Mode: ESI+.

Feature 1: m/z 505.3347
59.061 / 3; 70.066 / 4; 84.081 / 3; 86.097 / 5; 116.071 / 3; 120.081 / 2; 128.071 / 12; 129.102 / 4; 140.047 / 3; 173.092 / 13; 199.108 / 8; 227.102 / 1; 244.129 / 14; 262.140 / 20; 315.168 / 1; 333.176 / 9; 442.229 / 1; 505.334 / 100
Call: Low-mass fragments fit 173.092 C7H13N2O3+, 129.102 C6H13N2O+, 128.071 C6H10NO2+, 120.081 C8H10N+, 116.071 C5H10NO2+, 86.097 C5H12N+, 84.081 C5H10N+, 70.066 C4H8N+, 59.061 C2H7N2+. Possible markers: 86.097 (leucine or isoleucine immonium), 70.066 (proline immonium). Retention time: 1.8 min.

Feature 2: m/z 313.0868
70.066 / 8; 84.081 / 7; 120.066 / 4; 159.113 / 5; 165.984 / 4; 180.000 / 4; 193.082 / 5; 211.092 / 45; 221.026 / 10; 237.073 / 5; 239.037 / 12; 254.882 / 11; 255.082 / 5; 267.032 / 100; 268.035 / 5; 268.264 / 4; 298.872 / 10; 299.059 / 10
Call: Low-mass fragments fit 84.081 C5H10N+, 70.066 C4H8N+. Retention time: 1.9 min.

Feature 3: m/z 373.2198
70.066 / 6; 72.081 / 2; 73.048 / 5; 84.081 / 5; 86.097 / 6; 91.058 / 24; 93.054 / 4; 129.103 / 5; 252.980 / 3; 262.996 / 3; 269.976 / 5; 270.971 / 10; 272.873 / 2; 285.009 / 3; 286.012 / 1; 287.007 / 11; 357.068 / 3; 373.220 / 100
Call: Low-mass fragments fit 129.103 C6H13N2O+, 93.054 C3H9O3+, 86.097 C5H12N+, 84.081 C5H10N+, 72.081 C4H10N+. Possible markers: 86.097 (leucine or isoleucine immonium), 84.081 (lysine or pipecolate immonium). Retention time: 1.9 min.

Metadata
Organism or sample type: Bathymodiolus brooksi
Instrument: Q Exactive
Study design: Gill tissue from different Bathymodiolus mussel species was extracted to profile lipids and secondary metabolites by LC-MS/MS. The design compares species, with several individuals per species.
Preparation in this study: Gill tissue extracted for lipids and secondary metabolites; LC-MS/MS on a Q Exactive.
Material: gill tissue
Project: Bathymodiolus comp
Accession: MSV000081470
